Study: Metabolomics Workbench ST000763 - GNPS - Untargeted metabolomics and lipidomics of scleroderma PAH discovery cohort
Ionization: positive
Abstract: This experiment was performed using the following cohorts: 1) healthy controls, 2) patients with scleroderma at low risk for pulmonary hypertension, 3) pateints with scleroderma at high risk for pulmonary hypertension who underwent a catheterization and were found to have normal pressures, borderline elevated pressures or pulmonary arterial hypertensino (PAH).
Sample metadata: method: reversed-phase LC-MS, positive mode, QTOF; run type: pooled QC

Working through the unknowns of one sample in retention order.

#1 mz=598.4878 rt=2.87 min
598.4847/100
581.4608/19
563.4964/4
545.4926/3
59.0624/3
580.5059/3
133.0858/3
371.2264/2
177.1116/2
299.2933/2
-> Tentatively CCCCCCCCCCCCCCCOCCOCCOCCOCCOCCOCCOCCOCCO or a related isomer (C31H64O9, [M+NH4]+).
Candidates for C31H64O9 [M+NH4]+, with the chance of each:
- CCCCCCCCCCCCCCCOCCOCCOCCOCCOCCOCCOCCOCCO: 0.62
- something else: 0.38
Assigned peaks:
- 299.2933 C19H39O2+
- 371.2264 C16H35O9+
- 581.4608 C31H65O9+ (NH3 lost)
- 598.4847 precursor

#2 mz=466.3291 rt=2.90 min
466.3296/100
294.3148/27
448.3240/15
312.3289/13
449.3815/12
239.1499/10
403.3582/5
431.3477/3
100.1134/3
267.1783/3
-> Composition C23H49NO6P+; not identified further. A better scan would help confirm this.

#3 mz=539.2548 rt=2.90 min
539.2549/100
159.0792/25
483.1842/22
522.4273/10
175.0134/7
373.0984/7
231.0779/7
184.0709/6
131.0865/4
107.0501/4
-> By mass alone: 131.0865 C10H11+, 107.0501 C7H7O+. No formula scored well. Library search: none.

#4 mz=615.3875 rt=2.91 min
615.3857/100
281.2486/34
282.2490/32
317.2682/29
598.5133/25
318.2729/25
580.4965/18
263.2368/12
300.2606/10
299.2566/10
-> Composition C34H56NaO8+; not identified further. Another ion of the same compound would help confirm this.

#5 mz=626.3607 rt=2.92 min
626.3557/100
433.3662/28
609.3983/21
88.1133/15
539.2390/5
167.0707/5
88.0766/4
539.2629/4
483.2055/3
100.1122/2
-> By mass alone: 100.1122 C6H14N+, 88.0766 C4H10NO+. No formula scored well. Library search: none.

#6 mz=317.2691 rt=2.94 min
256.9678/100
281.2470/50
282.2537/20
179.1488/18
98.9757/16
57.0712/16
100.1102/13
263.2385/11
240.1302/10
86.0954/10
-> Precursor loses 2 H2O to 281.2470, 3 H2O to 263.2385. By mass alone: 86.0954 C5H12N+. No formula scored well. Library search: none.

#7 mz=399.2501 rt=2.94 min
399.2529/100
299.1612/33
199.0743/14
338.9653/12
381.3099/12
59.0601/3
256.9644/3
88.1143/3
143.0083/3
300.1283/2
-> [M+H]+ of C18H39O7P; best candidate, uncertain: Tri(butoxyethyl)phosphate, CCCCOCCOP(=O)(OCCOCCCC)OCCOCCCC.

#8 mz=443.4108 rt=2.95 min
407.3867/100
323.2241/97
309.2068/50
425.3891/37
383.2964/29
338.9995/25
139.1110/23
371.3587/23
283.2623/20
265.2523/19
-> Best ion formula, uncertain: C27H55O4+.

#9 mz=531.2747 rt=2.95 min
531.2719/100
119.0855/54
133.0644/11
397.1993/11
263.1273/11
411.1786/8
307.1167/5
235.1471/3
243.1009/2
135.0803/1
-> By mass alone: 119.0855 C9H11+. Tentative formulas, best first: C33H39O6+, score 0.40. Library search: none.

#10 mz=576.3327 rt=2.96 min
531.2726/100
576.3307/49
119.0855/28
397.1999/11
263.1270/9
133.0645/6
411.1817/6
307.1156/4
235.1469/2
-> Precursor loses C2H7N to 531.2726. By mass alone: 119.0855 C9H11+. Tentative formulas, best first: C35H46NO6+, score 0.25. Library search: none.

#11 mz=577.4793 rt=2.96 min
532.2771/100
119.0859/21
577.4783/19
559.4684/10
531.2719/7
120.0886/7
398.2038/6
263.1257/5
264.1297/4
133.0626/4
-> Best ion formula, uncertain: C36H65O5+. A better scan would help confirm this. Much of the strong signal is not assigned to this ion.

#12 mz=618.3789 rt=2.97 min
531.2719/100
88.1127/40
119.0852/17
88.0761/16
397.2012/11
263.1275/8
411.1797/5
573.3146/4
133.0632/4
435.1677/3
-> By mass alone: 119.0852 C9H11+, 88.1127 C5H14N+, 88.0761 C4H10NO+. No formula scored well. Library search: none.

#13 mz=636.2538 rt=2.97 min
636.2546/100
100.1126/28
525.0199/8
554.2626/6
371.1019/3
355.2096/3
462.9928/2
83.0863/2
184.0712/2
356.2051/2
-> By mass alone: 100.1126 C6H14N+, 83.0863 C6H11+. No formula scored well. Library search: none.

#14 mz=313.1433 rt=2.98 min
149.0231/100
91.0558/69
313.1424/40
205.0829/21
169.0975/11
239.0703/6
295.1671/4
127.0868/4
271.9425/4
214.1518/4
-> Composition C19H21O4+; not identified further. A better scan would help confirm this.

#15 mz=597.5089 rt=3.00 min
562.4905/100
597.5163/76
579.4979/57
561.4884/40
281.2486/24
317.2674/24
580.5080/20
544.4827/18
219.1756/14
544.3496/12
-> Best ion formula, uncertain: C36H69O6+.
Assigned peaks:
- 219.1756 C15H23O+
- 281.2486 C18H33O2+
- 317.2674 C18H37O4+
- 544.4827 C36H64O3+•
- 561.4884 C36H65O4+ (2 H2O lost)
- 579.4979 C36H67O5+ (H2O lost)

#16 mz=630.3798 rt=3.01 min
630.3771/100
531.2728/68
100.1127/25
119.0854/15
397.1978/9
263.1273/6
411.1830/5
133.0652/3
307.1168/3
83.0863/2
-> By mass alone: 119.0854 C9H11+, 100.1127 C6H14N+. Tentative formulas, best first: C39H52NO6+, score 0.19. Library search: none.

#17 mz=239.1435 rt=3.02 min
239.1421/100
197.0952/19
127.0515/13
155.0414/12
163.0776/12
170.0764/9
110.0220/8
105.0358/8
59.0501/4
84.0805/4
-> Precursor loses C3H6 to 197.0952. By mass alone: 59.0501 C3H7O+. No formula scored well. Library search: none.

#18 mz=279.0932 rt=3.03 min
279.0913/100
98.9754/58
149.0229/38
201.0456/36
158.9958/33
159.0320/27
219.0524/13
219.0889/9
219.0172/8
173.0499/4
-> Composition C18H16OP+; not identified further. Much of the strong signal is not assigned to this ion.

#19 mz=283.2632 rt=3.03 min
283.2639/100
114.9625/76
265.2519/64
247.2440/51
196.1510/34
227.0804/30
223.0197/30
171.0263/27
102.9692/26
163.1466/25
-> Precursor loses H2O to 265.2519. No formula scored well. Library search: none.

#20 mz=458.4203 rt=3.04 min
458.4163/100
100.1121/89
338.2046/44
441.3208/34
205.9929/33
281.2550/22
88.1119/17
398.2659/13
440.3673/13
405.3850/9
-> By mass alone: 100.1121 C6H14N+, 88.1119 C5H14N+. No formula scored well. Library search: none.

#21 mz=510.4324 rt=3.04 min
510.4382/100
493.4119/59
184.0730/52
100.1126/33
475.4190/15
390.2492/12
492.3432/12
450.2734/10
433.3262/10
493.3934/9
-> By mass alone: 100.1126 C6H14N+. No formula scored well. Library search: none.

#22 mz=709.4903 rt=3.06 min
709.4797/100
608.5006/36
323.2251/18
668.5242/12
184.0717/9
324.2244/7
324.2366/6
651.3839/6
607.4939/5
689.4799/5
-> Precursor loses HF to 689.4799. No formula scored well. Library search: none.

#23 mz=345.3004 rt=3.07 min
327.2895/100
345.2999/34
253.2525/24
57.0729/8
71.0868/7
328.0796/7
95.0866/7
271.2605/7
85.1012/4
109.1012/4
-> A weak lead: MG 17:0, C20H40O4, [M+H]+.
Assigned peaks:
- 85.1012 C6H13+
- 95.0866 C7H11+
- 109.1012 C8H13+
- 253.2525 C17H33O+ (C3H8O3 lost)
- 327.2895 C20H39O3+ (H2O lost)
- 345.2999 precursor

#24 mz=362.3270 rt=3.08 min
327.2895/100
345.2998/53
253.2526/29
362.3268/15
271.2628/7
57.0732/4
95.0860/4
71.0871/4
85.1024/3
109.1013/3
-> Likely the lipid MG 17:0 (C20H40O4, [M+NH4]+).
Assigned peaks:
- 95.0860 C7H11+
- 253.2526 C17H33O+
- 271.2628 C17H35O2+ (C3H9NO2 lost)
- 327.2895 C20H39O3+ (H2O + NH3 lost)
- 345.2998 C20H41O4+ (NH3 lost)
- 362.3268 precursor

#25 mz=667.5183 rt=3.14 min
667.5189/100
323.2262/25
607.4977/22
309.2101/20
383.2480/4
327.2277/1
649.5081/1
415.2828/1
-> Precursor loses C2H4O2 to 607.4977. Tentative formulas, best first: C38H72N2O5P+, score 0.22. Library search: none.

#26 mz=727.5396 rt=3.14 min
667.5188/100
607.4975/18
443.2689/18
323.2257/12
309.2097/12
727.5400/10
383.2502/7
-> Precursor loses C2H4O2 to 667.5188. Tentative formulas, best first: C40H76N2O7P+, score 0.19. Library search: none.

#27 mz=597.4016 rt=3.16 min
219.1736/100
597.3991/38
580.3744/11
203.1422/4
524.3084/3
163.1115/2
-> Precursor loses NH3 to 580.3744. Tentative formulas, best first: C34H53N4O5+, score 0.35. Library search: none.

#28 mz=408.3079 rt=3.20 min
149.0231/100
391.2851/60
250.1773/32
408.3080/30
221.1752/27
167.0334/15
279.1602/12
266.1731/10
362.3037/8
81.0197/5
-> C24H42NO4+; most likely C24H38O4 as [M+NH4]+. No structure assigned. Likely class: Benzene and substituted derivatives.
Candidates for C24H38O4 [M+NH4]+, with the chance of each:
- Bis(2-ethylhexyl) terephthalate, CCCCC(CC)COC(=O)c1ccc(C(=O)OCC(CC)CCCC)cc1: 0.30
- bis(2-ethylhexyl) benzene-1,3-dicarboxylate, CCCCC(CC)COC(=O)c1cccc(C(=O)OCC(CC)CCCC)c1: 0.09
- dioctyl benzene-1,4-dicarboxylate, CCCCCCCCOC(=O)c1ccc(C(=O)OCCCCCCCC)cc1: 0.06
- bis(6-methylheptyl) benzene-1,3-dicarboxylate, CC(C)CCCCCOC(=O)c1cccc(C(=O)OCCCCCC(C)C)c1: 0.04
- dioctyl benzene-1,3-dicarboxylate, CCCCCCCCOC(=O)c1cccc(C(=O)OCCCCCCCC)c1: 0.04
- something else: 0.47
Assigned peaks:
- 149.0231 C8H5O3+
- 167.0334 C8H7O4+
- 221.1752 C11H25O4+
- 266.1731 C15H24NO3+
- 279.1602 C16H23O4+
- 362.3037 C23H40NO2+ (CH2O2 lost)
- 391.2851 C24H39O4+ (NH3 lost)
- 408.3080 precursor

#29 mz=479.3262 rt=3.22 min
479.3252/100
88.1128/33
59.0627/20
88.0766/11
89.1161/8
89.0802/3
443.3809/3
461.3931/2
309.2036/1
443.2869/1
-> By mass alone: 88.1128 C5H14N+, 88.0766 C4H10NO+. No formula scored well. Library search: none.

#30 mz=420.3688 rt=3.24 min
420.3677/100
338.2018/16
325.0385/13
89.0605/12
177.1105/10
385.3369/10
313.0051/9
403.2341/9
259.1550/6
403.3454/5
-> Best ion formula, uncertain: C23H50NO5+. A better scan would help confirm this.
